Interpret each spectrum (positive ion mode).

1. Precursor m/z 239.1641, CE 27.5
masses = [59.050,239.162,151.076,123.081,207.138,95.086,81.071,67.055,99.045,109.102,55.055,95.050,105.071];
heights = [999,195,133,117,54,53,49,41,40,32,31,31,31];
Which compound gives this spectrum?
Ion C14H23O3+, likely [M+H]+ of C14H22O3; structure open.
Annotated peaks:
59.050 C3H7O+
67.055 C5H7+
81.071 C6H9+
95.086 C7H11+
99.045 C5H7O2+
123.081 C8H11O+
151.076 C9H11O2+ loss of C5H12O
207.138 C13H19O2+ loss of CH4O

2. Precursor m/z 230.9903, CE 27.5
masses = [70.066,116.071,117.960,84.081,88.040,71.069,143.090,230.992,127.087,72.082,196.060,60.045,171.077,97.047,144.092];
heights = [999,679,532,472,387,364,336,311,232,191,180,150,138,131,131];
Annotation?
Unassigned.

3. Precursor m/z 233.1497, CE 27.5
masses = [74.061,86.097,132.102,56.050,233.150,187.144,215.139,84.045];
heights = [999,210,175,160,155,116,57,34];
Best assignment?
Ion C10H21N2O4+, likely [M+H]+ of C10H20N2O4; structure open.
Annotated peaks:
56.050 C3H6N+
74.061 C3H8NO+
86.097 C5H12N+
132.102 C6H14NO2+
187.144 C9H19N2O2+ loss of CH2O2
215.139 C10H19N2O3+ loss of H2O
233.150 C10H21N2O4+ precursor
Chance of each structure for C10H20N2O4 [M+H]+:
Threonylleucine, CC(C)CC(NC(=O)C(N)C(C)O)C(=O)O: 30%
Thr-Ile, CCC(C)C(NC(=O)C(N)C(C)O)C(=O)O: 10%
none of these: 60%

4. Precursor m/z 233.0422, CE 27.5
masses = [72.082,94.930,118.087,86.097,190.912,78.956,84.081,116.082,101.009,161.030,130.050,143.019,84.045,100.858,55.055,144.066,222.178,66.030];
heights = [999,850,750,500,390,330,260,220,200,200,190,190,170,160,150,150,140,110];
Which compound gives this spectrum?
Small ions: 116.082 C4H10N3O+, 84.081 C5H10N+, 55.055 C4H7+. Often a marker: 84.081 (lysine or pipecolate immonium); isomers are possible.

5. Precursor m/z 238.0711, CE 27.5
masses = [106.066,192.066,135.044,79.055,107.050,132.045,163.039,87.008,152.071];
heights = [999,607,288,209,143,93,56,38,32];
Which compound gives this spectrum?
[M+H]+ of C11H11NO5, probably 3-[[carboxy(phenyl)methyl]amino]-3-oxopropanoic acid, O=C(O)CC(=O)NC(C(=O)O)c1ccccc1.
Annotated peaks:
79.055 C6H7+ (piece *c1ccccc1)
106.066 C7H8N+
107.050 C7H7O+
132.045 C8H6NO+
135.044 C8H7O2+ (piece *C(C(=O)O)c1ccccc1)
163.039 C9H7O3+ loss of C2H5NO2
192.066 C10H10NO3+ loss of CH2O2
Chance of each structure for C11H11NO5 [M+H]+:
3-[[carboxy(phenyl)methyl]amino]-3-oxopropanoic acid, O=C(O)CC(=O)NC(C(=O)O)c1ccccc1: 72%
none of these: 28%

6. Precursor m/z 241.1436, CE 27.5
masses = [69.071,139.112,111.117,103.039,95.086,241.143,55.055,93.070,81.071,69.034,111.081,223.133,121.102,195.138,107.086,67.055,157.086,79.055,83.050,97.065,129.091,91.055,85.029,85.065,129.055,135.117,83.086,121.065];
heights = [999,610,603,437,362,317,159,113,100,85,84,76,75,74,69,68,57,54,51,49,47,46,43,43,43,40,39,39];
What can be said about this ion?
Ion C13H21O4+, likely [M+H]+ of C13H20O4; structure open.
Annotated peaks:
55.055 C4H7+
67.055 C5H7+
69.034 C4H5O+
69.071 C5H9+
79.055 C6H7+
81.071 C6H9+
83.050 C5H7O+
85.029 C4H5O2+
85.065 C5H9O+
91.055 C7H7+
93.070 C7H9+
95.086 C7H11+
97.065 C6H9O+
103.039 C4H7O3+
107.086 C8H11+
111.081 C7H11O+
111.117 C8H15+
121.102 C9H13+
129.055 C6H9O3+
129.091 C7H13O2+
135.117 C10H15+
139.112 C9H15O+
157.086 C8H13O3+ loss of C5H8O
195.138 C12H19O2+ loss of CH2O2
223.133 C13H19O3+ loss of H2O
241.143 C13H21O4+ precursor

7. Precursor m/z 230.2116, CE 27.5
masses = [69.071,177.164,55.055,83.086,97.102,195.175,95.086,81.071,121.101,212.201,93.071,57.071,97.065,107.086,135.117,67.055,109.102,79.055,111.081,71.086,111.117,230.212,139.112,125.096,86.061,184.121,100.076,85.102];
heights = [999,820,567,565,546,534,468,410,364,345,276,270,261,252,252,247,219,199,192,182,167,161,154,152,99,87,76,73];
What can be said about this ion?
Ion C13H28NO2+, likely [M+H]+ of C13H27NO2; structure open.
Annotated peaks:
55.055 C4H7+
57.071 C4H9+
67.055 C5H7+
69.071 C5H9+
71.086 C5H11+
79.055 C6H7+
81.071 C6H9+
83.086 C6H11+
85.102 C6H13+
86.061 C4H8NO+
93.071 C7H9+
95.086 C7H11+
97.065 C6H9O+
97.102 C7H13+
100.076 C5H10NO+
107.086 C8H11+
109.102 C8H13+
111.081 C7H11O+
111.117 C8H15+
121.101 C9H13+
125.096 C8H13O+
135.117 C10H15+ loss of C3H13NO2
177.164 C13H21+ loss of 2 H2O + NH3
195.175 C13H23O+ loss of H2O + NH3
212.201 C13H26NO+ loss of H2O
230.212 C13H28NO2+ precursor
Chance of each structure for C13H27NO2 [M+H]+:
NC(=O)CCCCCCCCCCCCO (in silico): 7%
13-amino-tridecanoic acid, NCCCCCCCCCCCCC(=O)O: 5%
12-aminotridecanoic acid, CC(N)CCCCCCCCCCC(=O)O: 5%
none of these: 83%

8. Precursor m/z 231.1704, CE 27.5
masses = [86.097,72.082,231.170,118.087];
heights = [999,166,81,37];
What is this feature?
Tentatively H-Ile-Val-OH, CCC(C)C(N)C(=O)NC(C(=O)O)C(C)C or a related isomer (C11H22N2O3, [M+H]+).
Annotated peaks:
72.082 C4H10N+
86.097 C5H12N+
231.170 C11H23N2O3+ precursor
Chance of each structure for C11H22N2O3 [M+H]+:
H-Ile-Val-OH, CCC(C)C(N)C(=O)NC(C(=O)O)C(C)C: 52%
Leucylvaline, CC(C)CC(N)C(=O)NC(C(=O)O)C(C)C: 6%
none of these: 42%

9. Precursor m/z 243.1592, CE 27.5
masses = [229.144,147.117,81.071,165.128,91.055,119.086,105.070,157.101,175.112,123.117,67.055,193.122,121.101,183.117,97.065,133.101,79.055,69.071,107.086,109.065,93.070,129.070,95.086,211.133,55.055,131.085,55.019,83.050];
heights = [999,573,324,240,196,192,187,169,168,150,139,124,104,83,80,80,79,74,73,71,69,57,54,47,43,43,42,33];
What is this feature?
Tentatively the lipid FA 12:2;O2 methyl ester (C13H22O4, [M+H]+).
Annotated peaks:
55.019 C3H3O+
55.055 C4H7+
67.055 C5H7+
69.071 C5H9+
79.055 C6H7+
81.071 C6H9+
91.055 C7H7+
93.070 C7H9+
95.086 C7H11+
97.065 C6H9O+
105.070 C8H9+
107.086 C8H11+
109.065 C7H9O+
119.086 C9H11+
121.101 C9H13+
123.117 C9H15+
129.070 C10H9+
131.085 C10H11+
133.101 C10H13+
147.117 C11H15+ loss of C2H8O4
157.101 C12H13+ loss of CH10O4
165.128 C11H17O+ loss of C2H6O3
175.112 C12H15O+ loss of CH8O3
193.122 C12H17O2+ loss of CH6O2
211.133 C12H19O3+ loss of CH4O
229.144 C12H21O4+ loss of CH2

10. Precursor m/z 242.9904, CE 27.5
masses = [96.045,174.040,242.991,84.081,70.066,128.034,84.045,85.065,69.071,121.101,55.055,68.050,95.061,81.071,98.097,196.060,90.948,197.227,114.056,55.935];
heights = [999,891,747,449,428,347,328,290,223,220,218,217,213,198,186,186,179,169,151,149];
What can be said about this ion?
No confident match or formula.

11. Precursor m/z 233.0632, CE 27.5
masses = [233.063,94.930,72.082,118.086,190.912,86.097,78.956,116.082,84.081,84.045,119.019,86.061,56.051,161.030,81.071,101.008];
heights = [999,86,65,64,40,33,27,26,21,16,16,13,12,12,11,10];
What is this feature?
Small ions: 86.061 C4H8NO+, 84.045 C4H6NO+, 81.071 C6H9+. Often a marker: 84.045 (glutamate or glutamine fragment); isomers are possible.

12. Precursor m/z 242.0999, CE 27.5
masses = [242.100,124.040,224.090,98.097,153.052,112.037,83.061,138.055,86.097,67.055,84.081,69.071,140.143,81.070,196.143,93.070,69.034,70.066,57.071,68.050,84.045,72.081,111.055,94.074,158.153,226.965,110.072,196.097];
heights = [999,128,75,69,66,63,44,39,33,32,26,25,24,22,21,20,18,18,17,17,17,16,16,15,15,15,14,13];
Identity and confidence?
[M+Na]+ of C9H17NO5; best candidate, uncertain: pantothenic acid, CC(C)(CO)C(O)C(=O)NCCC(=O)O.
Annotated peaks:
57.071 C4H9+
67.055 C5H7+
68.050 C4H6N+
69.034 C4H5O+
69.071 C5H9+
70.066 C4H8N+
72.081 C4H10N+
81.070 C6H9+
84.045 C4H6NO+
84.081 C5H10N+
86.097 C5H12N+
93.070 C7H9+
98.097 C6H12N+
112.037 C3H7NNaO2+
124.040 C6H6NO2+
138.055 C7H8NO2+
153.052 C6H10NaO3+ loss of C3H7NO2
224.090 C9H15NNaO4+ loss of H2O
242.100 C9H17NNaO5+ precursor
Chance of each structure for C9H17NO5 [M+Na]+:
pantothenic acid, CC(C)(CO)C(O)C(=O)NCCC(=O)O: 58%
none of these: 42%

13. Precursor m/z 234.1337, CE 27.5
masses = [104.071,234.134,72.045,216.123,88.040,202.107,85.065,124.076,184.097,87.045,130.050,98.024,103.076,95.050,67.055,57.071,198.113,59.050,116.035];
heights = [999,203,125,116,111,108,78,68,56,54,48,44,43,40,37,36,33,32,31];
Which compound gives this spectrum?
[M+H]+ of C10H19NO5; best candidate, uncertain: Methyl pantothenate, COC(=O)CCNC(=O)C(O)C(C)(C)CO. Class: Carboxylic acids and derivatives.
Annotated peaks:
72.045 C3H6NO+
85.065 C5H9O+
87.045 C4H7O2+
88.040 C3H6NO2+
95.050 C6H7O+
98.024 C4H4NO2+
103.076 C5H11O2+
104.071 C4H10NO2+
124.076 C7H10NO+
130.050 C5H8NO3+
184.097 C9H14NO3+ loss of CH6O2
202.107 C9H16NO4+ loss of CH4O
216.123 C10H18NO4+ loss of H2O
234.134 C10H20NO5+ precursor
Chance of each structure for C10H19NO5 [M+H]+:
Methyl pantothenate, COC(=O)CCNC(=O)C(O)C(C)(C)CO: 65%
none of these: 35%

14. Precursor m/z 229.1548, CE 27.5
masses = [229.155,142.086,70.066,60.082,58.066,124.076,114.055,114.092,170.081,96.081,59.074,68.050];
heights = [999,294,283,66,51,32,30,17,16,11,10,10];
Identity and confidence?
[M]+ of C11H21N2O3, probably Tmap, CC(C(=O)N1CCCC1C(=O)[O-])[N+](C)(C)C.
Annotated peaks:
58.066 C3H8N+
60.082 C3H10N+ protonated trimethylamine
70.066 C4H8N+ pyrrolinium (proline/pyrrolidine immonium)
114.055 C5H8NO2+
114.092 C6H12NO+
124.076 C7H10NO+
142.086 C7H12NO2+ loss of C4H9NO
170.081 C8H12NO3+ loss of C3H9N
229.155 C11H21N2O3+ precursor
Chance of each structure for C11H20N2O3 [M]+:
Tmap, CC(C(=O)N1CCCC1C(=O)[O-])[N+](C)(C)C: 70%
none of these: 30%

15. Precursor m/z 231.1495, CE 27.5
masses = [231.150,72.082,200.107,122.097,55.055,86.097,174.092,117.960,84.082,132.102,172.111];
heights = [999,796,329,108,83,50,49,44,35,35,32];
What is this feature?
Ion C14H19N2O+, likely [M+H]+ of C14H18N2O; structure open.
Annotated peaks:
55.055 C4H7+
72.082 C4H10N+
84.082 C5H10N+
86.097 C5H12N+
122.097 C8H12N+
174.092 C11H12NO+ loss of C3H7N
200.107 C13H14NO+ loss of CH5N
231.150 C14H19N2O+ precursor

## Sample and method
Source given for the study: Begonia cucullata
Acquired on: Q Exactive
Title: Reference metabolome of Begonia cucullata, several tissues, redundant spectra removed
